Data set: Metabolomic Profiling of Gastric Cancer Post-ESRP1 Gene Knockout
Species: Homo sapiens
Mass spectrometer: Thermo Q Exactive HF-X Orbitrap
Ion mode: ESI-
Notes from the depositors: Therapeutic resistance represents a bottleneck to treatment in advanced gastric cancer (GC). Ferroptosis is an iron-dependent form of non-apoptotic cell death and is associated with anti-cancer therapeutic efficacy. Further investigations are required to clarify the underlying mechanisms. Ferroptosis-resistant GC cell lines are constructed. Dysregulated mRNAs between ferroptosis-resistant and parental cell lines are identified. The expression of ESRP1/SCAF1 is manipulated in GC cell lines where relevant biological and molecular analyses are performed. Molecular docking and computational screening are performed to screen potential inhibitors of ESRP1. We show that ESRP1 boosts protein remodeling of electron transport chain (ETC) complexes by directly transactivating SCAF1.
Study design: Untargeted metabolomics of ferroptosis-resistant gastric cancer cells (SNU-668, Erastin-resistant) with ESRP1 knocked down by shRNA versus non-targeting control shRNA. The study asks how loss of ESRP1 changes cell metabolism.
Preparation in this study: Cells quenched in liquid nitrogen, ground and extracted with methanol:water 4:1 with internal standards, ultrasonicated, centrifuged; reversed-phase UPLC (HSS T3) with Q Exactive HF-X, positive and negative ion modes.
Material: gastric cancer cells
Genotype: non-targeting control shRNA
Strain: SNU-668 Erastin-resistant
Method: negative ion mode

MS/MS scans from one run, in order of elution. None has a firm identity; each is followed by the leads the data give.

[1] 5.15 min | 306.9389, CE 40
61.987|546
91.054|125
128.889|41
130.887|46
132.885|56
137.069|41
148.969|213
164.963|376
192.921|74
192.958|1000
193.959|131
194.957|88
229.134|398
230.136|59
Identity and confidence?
Likely inorganic or metal-containing ion. (p = 0.80) The spectrum may be mixed.

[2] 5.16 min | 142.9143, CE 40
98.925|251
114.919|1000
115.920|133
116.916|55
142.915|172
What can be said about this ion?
Likely inorganic or metal-containing ion. (p = 0.80)

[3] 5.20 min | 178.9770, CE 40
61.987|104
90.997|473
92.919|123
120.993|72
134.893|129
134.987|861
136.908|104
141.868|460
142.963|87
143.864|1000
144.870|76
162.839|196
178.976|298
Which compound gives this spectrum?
Likely inorganic or metal-containing ion. (p = 0.80)

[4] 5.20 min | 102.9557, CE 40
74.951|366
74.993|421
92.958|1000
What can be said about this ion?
Likely inorganic or metal-containing ion. This scan alone may not settle the call. (p = 0.78)

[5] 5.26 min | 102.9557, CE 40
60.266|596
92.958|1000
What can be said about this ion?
Likely inorganic or metal-containing ion. This scan alone may not settle the call. (p = 0.78)

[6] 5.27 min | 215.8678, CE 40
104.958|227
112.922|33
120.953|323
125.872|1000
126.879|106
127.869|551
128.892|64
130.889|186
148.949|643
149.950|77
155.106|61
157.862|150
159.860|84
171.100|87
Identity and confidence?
Likely inorganic or metal-containing ion. (p = 0.80)

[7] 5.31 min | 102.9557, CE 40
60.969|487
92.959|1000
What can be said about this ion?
Likely inorganic or metal-containing ion. This scan alone may not settle the call. (p = 0.78)

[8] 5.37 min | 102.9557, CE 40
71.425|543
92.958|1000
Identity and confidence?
Likely inorganic or metal-containing ion. This scan alone may not settle the call. (p = 0.78)

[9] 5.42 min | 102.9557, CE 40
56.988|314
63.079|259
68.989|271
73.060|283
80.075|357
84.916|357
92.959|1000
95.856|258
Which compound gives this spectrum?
Likely inorganic or metal-containing ion. This scan alone may not settle the call. (p = 0.77)

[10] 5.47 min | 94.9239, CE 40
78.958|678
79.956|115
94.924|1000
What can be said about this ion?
Likely inorganic or metal-containing ion. This scan alone may not settle the call. (p = 0.78)

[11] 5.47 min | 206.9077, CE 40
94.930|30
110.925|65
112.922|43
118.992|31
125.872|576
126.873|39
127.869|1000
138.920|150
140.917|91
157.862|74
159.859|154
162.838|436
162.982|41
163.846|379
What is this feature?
Likely inorganic or metal-containing ion. (p = 0.80)

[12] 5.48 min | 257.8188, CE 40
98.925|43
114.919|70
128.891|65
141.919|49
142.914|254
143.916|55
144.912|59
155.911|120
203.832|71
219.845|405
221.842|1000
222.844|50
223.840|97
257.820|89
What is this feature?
Likely inorganic or metal-containing ion. (p = 0.80)

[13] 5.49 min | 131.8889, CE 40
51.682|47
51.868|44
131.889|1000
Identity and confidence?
Likely inorganic or metal-containing ion. This scan alone may not settle the call. (p = 0.78)

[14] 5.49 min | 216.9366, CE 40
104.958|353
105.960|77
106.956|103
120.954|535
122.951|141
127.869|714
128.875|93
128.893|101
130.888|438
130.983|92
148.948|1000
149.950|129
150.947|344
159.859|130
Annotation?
Likely inorganic or metal-containing ion. (p = 0.80)

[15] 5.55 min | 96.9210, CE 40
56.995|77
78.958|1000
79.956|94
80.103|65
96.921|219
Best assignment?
Likely inorganic or metal-containing ion. (p = 0.65) The spectrum may be mixed.
